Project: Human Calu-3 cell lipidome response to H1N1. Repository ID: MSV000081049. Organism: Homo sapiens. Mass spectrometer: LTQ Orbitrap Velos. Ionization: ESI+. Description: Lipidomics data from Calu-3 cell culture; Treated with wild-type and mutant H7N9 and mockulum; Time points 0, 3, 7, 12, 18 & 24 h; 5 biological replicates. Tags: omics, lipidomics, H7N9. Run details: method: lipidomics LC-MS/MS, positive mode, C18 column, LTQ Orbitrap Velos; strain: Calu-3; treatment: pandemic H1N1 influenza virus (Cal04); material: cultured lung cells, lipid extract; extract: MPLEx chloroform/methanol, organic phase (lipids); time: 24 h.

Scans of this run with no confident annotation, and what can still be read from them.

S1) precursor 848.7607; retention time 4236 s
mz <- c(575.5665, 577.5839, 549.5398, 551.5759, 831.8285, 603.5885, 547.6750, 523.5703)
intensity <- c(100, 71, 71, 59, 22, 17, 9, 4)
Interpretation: Tentative composition C53H102NO6+.

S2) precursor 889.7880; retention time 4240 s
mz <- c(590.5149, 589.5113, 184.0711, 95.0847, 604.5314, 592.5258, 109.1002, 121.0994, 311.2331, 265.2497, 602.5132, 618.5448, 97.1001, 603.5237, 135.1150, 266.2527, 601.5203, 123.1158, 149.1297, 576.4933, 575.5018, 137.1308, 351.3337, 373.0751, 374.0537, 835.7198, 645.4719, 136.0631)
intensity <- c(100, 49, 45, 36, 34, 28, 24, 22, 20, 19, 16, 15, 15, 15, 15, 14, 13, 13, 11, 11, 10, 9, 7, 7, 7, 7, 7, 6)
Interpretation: Small ions: 137.1308 C10H17+, 135.1150 C10H15+, 123.1158 C9H15+, 121.0994 C9H13+, 109.1002 C8H13+, 97.1001 C7H13+, 95.0847 C7H11+. Formula: undetermined. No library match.

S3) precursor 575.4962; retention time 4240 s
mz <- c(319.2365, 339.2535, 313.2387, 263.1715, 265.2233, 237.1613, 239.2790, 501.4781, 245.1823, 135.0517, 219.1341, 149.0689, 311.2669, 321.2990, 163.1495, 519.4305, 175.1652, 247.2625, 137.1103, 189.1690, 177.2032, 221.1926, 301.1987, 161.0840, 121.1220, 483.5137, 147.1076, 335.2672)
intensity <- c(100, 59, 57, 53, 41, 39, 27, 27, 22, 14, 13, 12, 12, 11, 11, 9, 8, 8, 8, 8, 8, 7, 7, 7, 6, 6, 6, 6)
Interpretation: Composition C37H67O4+; not identified further. This scan alone may not settle the call.

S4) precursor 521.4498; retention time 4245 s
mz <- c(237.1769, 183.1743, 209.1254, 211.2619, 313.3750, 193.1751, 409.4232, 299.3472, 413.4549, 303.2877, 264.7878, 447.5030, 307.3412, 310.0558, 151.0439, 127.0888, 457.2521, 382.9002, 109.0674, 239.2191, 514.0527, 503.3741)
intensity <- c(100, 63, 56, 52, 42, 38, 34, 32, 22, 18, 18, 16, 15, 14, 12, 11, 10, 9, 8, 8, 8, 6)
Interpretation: Composition C33H61O4+; not identified further. This scan alone may not settle the call.

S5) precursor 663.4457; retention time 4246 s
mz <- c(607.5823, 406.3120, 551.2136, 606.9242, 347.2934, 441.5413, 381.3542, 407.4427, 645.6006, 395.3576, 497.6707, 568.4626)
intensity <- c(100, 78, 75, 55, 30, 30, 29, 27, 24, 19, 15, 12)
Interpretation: Composition C42H64O4P+; not identified further. This scan alone may not settle the call.

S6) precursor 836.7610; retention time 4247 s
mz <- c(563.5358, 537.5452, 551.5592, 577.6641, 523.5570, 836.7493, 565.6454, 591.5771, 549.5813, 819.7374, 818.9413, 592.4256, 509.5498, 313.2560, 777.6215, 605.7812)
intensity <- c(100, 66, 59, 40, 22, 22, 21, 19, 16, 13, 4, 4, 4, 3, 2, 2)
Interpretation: Composition C52H102NO6+; not identified further. This scan alone may not settle the call.

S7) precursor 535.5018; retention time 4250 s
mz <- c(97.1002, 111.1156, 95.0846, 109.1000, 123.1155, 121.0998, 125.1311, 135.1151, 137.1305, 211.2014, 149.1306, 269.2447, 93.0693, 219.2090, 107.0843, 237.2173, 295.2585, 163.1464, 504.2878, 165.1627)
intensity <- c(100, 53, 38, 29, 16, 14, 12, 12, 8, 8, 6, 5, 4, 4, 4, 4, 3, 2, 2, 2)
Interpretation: Tentative composition C35H67O3+.
Peaks:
  93.0693: C7H9+
  95.0846: C7H11+
  97.1002: C7H13+
  107.0843: C8H11+
  109.1000: C8H13+
  111.1156: C8H15+
  121.0998: C9H13+
  123.1155: C9H15+
  125.1311: C9H17+
  135.1151: C10H15+
  137.1305: C10H17+
  149.1306: C11H17+
  219.2090: C16H27+
  269.2447: C17H33O2+

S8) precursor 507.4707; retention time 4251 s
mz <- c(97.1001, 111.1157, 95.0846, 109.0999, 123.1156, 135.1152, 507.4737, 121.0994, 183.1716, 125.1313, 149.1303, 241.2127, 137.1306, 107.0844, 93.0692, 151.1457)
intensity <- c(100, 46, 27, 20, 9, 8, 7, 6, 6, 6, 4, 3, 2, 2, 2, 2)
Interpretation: Small ions: 135.1152 C10H15+, 125.1313 C9H17+, 123.1156 C9H15+, 111.1157 C8H15+, 109.0999 C8H13+, 97.1001 C7H13+, 95.0846 C7H11+. Formula: undetermined. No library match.

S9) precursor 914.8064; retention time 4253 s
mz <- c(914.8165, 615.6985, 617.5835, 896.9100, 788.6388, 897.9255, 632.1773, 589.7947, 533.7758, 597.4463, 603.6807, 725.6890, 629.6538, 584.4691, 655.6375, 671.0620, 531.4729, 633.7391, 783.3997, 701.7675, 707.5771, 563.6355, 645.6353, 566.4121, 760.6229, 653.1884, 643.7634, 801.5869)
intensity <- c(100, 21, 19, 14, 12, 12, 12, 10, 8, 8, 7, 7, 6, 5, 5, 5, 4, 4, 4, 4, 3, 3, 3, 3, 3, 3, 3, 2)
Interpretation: Composition C58H108NO6+; not identified further. This scan alone may not settle the call.

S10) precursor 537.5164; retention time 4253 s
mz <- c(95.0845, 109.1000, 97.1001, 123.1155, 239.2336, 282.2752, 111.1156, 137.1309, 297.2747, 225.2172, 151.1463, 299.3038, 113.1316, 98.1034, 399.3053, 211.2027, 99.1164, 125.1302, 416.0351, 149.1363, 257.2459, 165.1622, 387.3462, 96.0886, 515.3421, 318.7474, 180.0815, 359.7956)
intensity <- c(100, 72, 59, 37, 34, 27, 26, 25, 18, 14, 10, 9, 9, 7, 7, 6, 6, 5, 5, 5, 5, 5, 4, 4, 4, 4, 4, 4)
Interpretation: Small ions: 151.1463 C11H19+, 137.1309 C10H17+, 123.1155 C9H15+, 113.1316 C8H17+, 111.1156 C8H15+, 109.1000 C8H13+, 97.1001 C7H13+, 95.0845 C7H11+. Formula: undetermined. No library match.

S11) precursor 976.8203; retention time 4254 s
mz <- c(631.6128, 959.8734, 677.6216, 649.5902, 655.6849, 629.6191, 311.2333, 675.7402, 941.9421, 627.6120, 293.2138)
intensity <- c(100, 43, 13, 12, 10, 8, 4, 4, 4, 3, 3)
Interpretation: Composition C63H110NO6+; not identified further. This scan alone may not settle the call.

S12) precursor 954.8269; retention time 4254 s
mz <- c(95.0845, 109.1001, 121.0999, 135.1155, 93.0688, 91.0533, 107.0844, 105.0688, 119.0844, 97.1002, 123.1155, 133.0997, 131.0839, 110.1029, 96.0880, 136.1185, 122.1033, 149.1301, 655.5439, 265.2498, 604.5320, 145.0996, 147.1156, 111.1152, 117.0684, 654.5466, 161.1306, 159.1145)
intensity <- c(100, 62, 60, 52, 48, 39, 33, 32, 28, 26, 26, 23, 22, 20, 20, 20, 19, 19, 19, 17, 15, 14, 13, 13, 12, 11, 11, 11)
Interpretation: Small ions: 161.1306 C12H17+, 147.1156 C11H15+, 145.0996 C11H13+, 135.1155 C10H15+, 133.0997 C10H13+, 131.0839 C10H11+, 123.1155 C9H15+, 121.0999 C9H13+, 119.0844 C9H11+, 117.0684 C9H9+, 111.1152 C8H15+, 109.1001 C8H13+, 107.0844 C8H11+, 105.0688 C8H9+, 97.1002 C7H13+, 95.0845 C7H11+, 93.0688 C7H9+, 91.0533 C7H7+. Formula: undetermined. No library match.

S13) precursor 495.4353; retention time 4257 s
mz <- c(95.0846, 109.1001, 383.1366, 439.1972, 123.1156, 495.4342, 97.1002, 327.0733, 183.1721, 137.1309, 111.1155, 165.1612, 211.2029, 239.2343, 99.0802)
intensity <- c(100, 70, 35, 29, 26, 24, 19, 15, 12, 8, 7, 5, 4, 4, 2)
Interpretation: Tentative composition C31H59O4+.
Peaks:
  95.0846: C7H11+
  97.1002: C7H13+
  109.1001: C8H13+
  111.1155: C8H15+
  123.1156: C9H15+
  137.1309: C10H17+
  165.1612: C12H21+
  183.1721: C12H23O+
  211.2029: C14H27O+
  495.4342: C31H59O4+ (precursor)

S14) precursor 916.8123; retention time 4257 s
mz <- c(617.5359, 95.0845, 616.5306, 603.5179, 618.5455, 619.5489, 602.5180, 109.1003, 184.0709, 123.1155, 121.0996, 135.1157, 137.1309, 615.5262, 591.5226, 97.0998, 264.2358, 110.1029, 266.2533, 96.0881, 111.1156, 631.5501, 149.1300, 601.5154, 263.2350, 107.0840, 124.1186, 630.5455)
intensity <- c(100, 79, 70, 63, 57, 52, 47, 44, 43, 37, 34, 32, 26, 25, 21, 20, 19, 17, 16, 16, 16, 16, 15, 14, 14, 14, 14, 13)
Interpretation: Small ions: 137.1309 C10H17+, 135.1157 C10H15+, 123.1155 C9H15+, 121.0996 C9H13+, 111.1156 C8H15+, 109.1003 C8H13+, 107.0840 C8H11+, 97.0998 C7H13+, 95.0845 C7H11+. Formula: undetermined. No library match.

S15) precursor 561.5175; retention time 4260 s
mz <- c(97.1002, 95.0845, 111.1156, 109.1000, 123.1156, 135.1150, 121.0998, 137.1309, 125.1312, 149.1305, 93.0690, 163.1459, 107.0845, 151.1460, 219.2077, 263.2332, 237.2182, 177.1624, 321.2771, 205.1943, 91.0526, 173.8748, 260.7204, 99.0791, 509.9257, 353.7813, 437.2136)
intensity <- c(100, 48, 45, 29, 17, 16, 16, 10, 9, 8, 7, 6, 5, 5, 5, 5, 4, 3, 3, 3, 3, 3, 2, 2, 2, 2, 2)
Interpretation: Small ions: 163.1459 C12H19+, 151.1460 C11H19+, 149.1305 C11H17+, 137.1309 C10H17+, 135.1150 C10H15+, 125.1312 C9H17+, 123.1156 C9H15+, 121.0998 C9H13+, 111.1156 C8H15+, 109.1000 C8H13+, 107.0845 C8H11+, 97.1002 C7H13+, 95.0845 C7H11+, 93.0690 C7H9+. Tentative formulas, best first: C37H69O3+ (87% of fragment height). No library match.

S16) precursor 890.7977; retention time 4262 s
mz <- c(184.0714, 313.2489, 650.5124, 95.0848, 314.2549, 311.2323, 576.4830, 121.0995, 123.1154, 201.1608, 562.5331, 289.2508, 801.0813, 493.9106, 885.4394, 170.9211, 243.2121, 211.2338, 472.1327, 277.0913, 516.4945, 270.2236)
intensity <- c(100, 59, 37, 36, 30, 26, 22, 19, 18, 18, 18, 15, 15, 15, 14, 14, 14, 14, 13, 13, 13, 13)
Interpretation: Small ions: 123.1154 C9H15+, 121.0995 C9H13+, 95.0848 C7H11+. Formula: undetermined. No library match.

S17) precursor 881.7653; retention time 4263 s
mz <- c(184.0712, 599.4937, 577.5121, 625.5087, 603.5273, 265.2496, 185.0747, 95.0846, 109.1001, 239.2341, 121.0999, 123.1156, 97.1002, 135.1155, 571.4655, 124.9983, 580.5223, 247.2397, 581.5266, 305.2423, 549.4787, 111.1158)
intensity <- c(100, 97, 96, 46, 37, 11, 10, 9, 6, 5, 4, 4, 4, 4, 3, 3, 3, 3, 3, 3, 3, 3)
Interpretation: Small ions: 109.1001 C8H13+, 95.0846 C7H11+. Formula: undetermined. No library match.

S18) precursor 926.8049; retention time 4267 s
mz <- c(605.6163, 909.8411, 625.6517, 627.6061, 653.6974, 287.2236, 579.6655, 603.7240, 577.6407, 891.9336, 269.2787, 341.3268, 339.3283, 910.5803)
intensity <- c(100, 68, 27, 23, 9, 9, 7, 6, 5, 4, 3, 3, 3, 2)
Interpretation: Composition C59H108NO6+; not identified further. This scan alone may not settle the call.

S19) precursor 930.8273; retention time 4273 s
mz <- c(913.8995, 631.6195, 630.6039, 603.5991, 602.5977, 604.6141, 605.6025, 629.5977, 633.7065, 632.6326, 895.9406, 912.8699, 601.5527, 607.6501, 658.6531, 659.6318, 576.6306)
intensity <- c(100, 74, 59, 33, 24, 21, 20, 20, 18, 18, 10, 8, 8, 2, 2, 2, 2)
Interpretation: Tentative composition C59H110NO6+. What was isolated is the M+2 isotope of that ion.
